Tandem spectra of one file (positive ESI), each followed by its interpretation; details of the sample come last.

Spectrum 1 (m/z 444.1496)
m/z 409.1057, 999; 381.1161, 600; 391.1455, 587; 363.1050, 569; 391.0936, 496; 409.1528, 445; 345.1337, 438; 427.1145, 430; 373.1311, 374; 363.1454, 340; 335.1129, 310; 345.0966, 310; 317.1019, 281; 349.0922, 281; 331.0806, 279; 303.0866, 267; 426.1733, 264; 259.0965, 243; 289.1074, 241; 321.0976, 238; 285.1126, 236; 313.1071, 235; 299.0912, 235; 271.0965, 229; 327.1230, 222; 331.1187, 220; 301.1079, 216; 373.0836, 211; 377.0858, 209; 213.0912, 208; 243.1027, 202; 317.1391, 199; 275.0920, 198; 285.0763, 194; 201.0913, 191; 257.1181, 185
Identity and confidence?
Ion C19H26NO11+, likely [M+NH4]+ of C19H22O11; structure open. Eluted at 204 s.
Peaks:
  377.0858 C18H17O9+ loss of CH9NO2
  349.0922 C17H17O8+ loss of C2H9NO3
  345.0966 C18H17O7+ loss of CH9NO4
  335.1129 C17H19O7+
  331.0806 C17H15O7+
  321.0976 C16H17O7+
  317.1391 C18H21O5+
  317.1019 C17H17O6+
  313.1071 C18H17O5+
  303.0866 C16H15O6+
  301.1079 C17H17O5+
  299.0912 C17H15O5+
  289.1074 C16H17O5+
  285.1126 C17H17O4+
  285.0763 C16H13O5+
  275.0920 C15H15O5+
  271.0965 C16H15O4+
  259.0965 C15H15O4+
  257.1181 C16H17O3+
  213.0912 C14H13O2+
  201.0913 C13H13O2+

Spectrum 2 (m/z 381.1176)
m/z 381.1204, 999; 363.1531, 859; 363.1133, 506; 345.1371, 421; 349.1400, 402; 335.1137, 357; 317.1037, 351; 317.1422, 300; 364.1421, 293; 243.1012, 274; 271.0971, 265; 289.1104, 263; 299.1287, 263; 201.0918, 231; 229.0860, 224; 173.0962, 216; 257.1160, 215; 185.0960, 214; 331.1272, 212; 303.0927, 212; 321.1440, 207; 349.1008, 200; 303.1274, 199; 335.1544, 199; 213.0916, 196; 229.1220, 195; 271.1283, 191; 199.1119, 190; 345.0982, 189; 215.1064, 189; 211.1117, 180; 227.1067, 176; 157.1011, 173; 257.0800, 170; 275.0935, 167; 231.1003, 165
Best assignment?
Composition C18H21O9+; not identified further. This scan alone may not settle the call. Eluted at 215 s.

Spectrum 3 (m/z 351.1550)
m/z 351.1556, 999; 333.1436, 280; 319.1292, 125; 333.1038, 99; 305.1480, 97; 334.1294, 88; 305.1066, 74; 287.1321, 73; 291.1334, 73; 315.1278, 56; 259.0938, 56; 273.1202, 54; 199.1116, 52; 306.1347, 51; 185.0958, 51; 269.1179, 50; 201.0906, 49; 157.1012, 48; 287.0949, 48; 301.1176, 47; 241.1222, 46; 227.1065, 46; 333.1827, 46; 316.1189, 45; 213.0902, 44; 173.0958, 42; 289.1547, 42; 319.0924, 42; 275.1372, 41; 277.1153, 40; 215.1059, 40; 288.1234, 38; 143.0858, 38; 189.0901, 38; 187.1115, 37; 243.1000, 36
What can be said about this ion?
Tentative composition C17H23N2O6+. Eluted at 203 s.
Peaks:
  351.1556 C17H23N2O6+ precursor
  334.1294 C17H20NO6+ loss of NH3
  333.1436 C17H21N2O5+ loss of H2O
  319.1292 C16H19N2O5+ loss of CH4O
  316.1189 C17H18NO5+ loss of H2O + NH3
  301.1176 C16H17N2O4+ loss of CH6O2
  291.1334 C15H19N2O4+ loss of C2H4O2
  289.1547 C16H21N2O3+ loss of CH2O3
  288.1234 C16H18NO4+ loss of CH5NO2
  273.1202 C12H19NO6+•
  241.1222 C16H17O2+
  227.1065 C15H15O2+
  215.1059 C14H15O2+
  213.0902 C14H13O2+
  201.0906 C13H13O2+
  199.1116 C14H15O+
  189.0901 C12H13O2+
  187.1115 C13H15O+
  185.0958 C13H13O+
  173.0958 C12H13O+
  157.1012 C12H13+
  143.0858 C11H11+

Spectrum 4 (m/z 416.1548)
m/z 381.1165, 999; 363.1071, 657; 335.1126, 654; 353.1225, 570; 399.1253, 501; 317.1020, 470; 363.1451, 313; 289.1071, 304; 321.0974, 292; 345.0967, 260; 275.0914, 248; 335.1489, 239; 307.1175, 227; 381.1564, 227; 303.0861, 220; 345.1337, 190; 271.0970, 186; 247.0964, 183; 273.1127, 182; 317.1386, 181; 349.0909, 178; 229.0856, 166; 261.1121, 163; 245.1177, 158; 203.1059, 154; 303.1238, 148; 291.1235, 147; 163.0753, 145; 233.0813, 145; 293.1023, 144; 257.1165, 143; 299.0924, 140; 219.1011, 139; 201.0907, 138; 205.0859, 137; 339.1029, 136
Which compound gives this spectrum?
Ion C18H26NO10+, likely [M+NH4]+ of C18H22O10; structure open. Eluted at 201 s.
Peaks:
  363.1071 C18H19O8+ loss of 2 H2O + NH3
  353.1225 C17H21O8+ loss of CH5NO2
  349.0909 C17H17O8+ loss of CH9NO2
  345.0967 C18H17O7+ loss of H9NO3
  335.1126 C17H19O7+ loss of CH7NO3
  321.0974 C16H17O7+ loss of C2H9NO3
  317.1020 C17H17O6+ loss of CH9NO4
  307.1175 C16H19O6+
  303.0861 C16H15O6+
  293.1023 C15H17O6+
  291.1235 C16H19O5+
  289.1071 C16H17O5+
  275.0914 C15H15O5+
  273.1127 C16H17O4+
  271.0970 C16H15O4+
  261.1121 C15H17O4+
  257.1165 C16H17O3+
  247.0964 C14H15O4+
  245.1177 C15H17O3+
  233.0813 C13H13O4+
  219.1011 C13H15O3+
  205.0859 C12H13O3+
  203.1059 C13H15O2+
  201.0907 C13H13O2+
  163.0753 C10H11O2+

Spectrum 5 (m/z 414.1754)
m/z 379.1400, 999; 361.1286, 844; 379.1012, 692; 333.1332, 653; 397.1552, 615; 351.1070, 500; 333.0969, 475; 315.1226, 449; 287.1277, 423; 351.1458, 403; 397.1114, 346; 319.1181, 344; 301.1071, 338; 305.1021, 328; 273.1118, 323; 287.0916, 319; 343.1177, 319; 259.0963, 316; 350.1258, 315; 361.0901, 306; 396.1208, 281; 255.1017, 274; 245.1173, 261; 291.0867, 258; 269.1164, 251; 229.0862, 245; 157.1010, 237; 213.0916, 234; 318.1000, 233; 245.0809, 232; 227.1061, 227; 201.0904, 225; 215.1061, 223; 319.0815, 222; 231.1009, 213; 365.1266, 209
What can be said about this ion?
Ion C19H28NO9+, likely [M+NH4]+ of C19H24O9; structure open. Eluted at 219 s.
Peaks:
  361.1286 C19H21O7+ loss of 2 H2O + NH3
  351.1070 C17H19O8+ loss of C2H9NO
  343.1177 C19H19O6+ loss of H9NO3
  333.1332 C18H21O6+ loss of CH7NO3
  333.0969 C17H17O7+ loss of C2H11NO2
  319.1181 C17H19O6+ loss of C2H9NO3
  319.0815 C16H15O7+ loss of C3H13NO2
  315.1226 C18H19O5+ loss of CH9NO4
  305.1021 C16H17O6+
  301.1071 C17H17O5+
  287.1277 C17H19O4+
  287.0916 C16H15O5+
  273.1118 C16H17O4+
  269.1164 C17H17O3+
  255.1017 C16H15O3+
  245.1173 C15H17O3+
  231.1009 C14H15O3+
  227.1061 C15H15O2+
  215.1061 C14H15O2+
  213.0916 C14H13O2+
  201.0904 C13H13O2+
  157.1010 C12H13+

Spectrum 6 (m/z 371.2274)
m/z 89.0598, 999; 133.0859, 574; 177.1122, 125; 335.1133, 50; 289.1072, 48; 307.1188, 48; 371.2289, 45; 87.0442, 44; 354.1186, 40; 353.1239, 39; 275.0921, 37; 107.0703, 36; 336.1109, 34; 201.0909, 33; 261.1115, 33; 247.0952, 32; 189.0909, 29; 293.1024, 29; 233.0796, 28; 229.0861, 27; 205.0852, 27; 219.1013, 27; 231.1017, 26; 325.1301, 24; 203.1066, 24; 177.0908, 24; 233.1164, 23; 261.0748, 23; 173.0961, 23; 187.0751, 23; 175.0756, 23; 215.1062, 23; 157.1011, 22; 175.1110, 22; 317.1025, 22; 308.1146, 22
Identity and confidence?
Tentatively Octaethylene glycol, OCCOCCOCCOCCOCCOCCOCCOCCO (C16H34O9, [M+H]+). Eluted at 218 s.
Peaks:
  371.2289 C16H35O9+ precursor
  177.1122 C8H17O4+
  133.0859 C6H13O3+
  89.0598 C4H9O2+
  87.0442 C4H7O2+
Candidates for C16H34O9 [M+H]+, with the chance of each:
  Octaethylene glycol, OCCOCCOCCOCCOCCOCCOCCOCCO: 0.64
  not listed: 0.36

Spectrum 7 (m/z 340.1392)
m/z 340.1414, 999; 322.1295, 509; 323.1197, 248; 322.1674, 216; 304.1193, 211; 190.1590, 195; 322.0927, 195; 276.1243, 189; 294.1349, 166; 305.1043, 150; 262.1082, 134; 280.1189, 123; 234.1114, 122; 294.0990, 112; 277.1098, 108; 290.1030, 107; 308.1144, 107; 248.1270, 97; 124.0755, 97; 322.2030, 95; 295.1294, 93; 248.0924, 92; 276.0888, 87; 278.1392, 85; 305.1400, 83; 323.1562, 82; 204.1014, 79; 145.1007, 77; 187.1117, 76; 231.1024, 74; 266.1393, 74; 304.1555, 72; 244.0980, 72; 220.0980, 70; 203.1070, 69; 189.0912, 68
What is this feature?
Composition C16H22NO7+; not identified further. Eluted at 201 s.

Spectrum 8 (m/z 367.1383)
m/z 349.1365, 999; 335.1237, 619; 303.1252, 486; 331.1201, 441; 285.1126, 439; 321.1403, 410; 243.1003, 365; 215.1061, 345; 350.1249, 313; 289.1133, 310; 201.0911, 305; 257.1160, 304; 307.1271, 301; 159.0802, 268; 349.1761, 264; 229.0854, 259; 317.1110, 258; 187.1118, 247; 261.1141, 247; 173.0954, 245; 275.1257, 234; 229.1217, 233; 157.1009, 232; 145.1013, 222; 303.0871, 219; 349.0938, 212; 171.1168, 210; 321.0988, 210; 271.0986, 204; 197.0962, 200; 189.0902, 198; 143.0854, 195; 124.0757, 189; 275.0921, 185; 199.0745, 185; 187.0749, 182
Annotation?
Composition C18H23O8+; not identified further. This scan alone may not settle the call. Eluted at 218 s.

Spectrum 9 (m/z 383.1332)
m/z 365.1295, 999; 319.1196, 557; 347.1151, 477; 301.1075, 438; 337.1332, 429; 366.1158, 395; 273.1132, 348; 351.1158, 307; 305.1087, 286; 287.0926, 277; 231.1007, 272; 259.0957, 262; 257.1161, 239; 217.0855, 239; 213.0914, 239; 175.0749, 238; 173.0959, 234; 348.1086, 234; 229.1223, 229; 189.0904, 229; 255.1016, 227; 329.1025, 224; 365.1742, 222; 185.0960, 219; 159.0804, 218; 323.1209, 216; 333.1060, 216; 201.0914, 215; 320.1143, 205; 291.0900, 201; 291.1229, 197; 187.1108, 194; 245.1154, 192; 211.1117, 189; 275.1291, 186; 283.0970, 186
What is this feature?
Losses from the precursor: 3 H2O to 329.1025. No confident formula. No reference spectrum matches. Eluted at 199 s.

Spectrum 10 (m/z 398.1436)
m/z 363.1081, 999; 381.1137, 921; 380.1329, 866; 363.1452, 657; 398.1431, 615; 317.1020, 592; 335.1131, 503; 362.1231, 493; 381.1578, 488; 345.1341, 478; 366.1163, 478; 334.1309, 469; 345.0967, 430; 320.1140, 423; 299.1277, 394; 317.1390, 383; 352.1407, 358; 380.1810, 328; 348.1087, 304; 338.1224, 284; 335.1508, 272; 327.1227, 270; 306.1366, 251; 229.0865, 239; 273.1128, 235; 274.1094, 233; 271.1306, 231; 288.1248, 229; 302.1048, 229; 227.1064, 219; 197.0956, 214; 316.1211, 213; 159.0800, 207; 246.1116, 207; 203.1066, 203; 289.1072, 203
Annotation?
Tentative composition C18H24NO9+. Eluted at 211 s.

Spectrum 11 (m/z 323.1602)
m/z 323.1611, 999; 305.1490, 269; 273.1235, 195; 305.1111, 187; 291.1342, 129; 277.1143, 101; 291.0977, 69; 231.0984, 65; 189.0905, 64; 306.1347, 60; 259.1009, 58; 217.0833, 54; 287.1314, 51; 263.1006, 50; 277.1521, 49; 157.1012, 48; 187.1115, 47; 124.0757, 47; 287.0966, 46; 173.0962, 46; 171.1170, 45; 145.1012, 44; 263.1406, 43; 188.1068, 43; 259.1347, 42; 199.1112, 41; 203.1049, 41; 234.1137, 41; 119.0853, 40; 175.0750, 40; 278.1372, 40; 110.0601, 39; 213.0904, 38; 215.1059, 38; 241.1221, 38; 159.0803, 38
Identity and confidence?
Tentative composition C16H23N2O5+. Eluted at 215 s.
Peaks:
  323.1611 C16H23N2O5+ precursor
  305.1490 C16H21N2O4+ loss of H2O
  291.1342 C15H19N2O4+ loss of CH4O
  273.1235 C15H17N2O3+ loss of CH6O2
  231.0984 C9H15N2O5+ loss of C7H8
  215.1059 C14H15O2+
  213.0904 C14H13O2+
  199.1112 C14H15O+
  189.0905 C12H13O2+
  188.1068 C12H14NO+
  187.1115 C13H15O+
  175.0750 C11H11O2+
  173.0962 C12H13O+
  171.1170 C13H15+
  159.0803 C11H11O+
  157.1012 C12H13+
  145.1012 C11H13+
  124.0757 C7H10NO+
  119.0853 C9H11+
  110.0601 C6H8NO+

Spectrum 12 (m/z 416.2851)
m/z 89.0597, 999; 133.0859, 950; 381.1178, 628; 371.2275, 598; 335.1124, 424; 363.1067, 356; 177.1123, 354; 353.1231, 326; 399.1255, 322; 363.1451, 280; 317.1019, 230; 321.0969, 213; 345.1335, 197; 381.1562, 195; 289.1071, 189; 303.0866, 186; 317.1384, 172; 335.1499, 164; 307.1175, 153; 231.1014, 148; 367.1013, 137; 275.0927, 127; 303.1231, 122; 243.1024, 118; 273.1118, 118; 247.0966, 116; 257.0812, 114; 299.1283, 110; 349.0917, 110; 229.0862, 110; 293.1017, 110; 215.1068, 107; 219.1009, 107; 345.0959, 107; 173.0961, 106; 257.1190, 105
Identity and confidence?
Composition C18H42NO9+; not identified further. This scan alone may not settle the call. Some main peaks are unassigned, so the spectrum may be mixed. Eluted at 218 s.

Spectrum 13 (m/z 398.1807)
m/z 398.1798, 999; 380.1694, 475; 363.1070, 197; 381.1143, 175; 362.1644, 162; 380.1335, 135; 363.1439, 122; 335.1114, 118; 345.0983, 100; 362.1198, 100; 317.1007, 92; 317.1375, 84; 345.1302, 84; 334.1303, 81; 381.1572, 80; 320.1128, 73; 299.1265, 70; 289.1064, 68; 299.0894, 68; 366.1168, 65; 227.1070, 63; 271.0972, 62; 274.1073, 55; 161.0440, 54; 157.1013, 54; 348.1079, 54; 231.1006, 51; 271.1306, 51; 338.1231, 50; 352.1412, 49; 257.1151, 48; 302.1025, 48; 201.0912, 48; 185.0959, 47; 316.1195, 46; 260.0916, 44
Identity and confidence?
Tentative composition C19H28NO8+. Eluted at 199 s.

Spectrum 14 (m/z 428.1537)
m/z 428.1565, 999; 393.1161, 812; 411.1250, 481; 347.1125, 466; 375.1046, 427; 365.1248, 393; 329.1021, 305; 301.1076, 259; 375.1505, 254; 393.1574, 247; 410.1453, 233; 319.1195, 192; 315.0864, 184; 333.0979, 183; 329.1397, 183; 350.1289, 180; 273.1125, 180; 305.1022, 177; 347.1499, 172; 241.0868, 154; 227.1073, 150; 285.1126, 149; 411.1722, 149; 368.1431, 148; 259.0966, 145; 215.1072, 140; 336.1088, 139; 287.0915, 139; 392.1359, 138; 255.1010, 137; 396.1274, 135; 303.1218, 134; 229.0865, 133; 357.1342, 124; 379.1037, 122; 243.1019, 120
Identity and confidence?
Composition C19H26NO10+; not identified further. Eluted at 200 s.

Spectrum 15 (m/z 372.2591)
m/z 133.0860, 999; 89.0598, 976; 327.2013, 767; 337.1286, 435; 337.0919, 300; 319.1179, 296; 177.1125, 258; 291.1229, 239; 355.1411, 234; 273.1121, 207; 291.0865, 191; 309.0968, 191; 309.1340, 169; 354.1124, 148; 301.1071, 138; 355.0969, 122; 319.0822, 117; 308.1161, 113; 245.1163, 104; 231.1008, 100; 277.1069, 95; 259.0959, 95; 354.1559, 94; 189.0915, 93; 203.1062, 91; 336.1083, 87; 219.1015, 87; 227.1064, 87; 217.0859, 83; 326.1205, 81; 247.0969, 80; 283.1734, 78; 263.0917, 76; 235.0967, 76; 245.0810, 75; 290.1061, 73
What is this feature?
Tentative composition C16H38NO8+. This scan alone may not settle the call. Eluted at 200 s.

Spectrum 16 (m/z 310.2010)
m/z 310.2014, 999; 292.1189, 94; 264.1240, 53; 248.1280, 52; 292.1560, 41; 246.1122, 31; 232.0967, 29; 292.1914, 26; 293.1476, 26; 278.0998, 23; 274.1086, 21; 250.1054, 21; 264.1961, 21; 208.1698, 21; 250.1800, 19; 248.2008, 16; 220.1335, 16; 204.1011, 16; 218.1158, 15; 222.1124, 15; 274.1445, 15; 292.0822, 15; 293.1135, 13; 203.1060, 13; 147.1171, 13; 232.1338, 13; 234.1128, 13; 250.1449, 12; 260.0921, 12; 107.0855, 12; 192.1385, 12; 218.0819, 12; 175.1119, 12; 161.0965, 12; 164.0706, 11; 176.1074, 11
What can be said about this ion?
Composition C17H28NO4+; not identified further. This scan alone may not settle the call. Eluted at 216 s.

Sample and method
Source given for the study: environmental samples
Acquired on: Q Exactive
Preparation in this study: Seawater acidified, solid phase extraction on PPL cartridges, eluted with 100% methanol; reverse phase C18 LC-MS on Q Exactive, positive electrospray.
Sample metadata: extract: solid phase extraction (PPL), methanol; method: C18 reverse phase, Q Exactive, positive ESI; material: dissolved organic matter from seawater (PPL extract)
Study: Lab ETNP 2017 and 2018
Keywords: DOM, marine metabolomes
MassIVE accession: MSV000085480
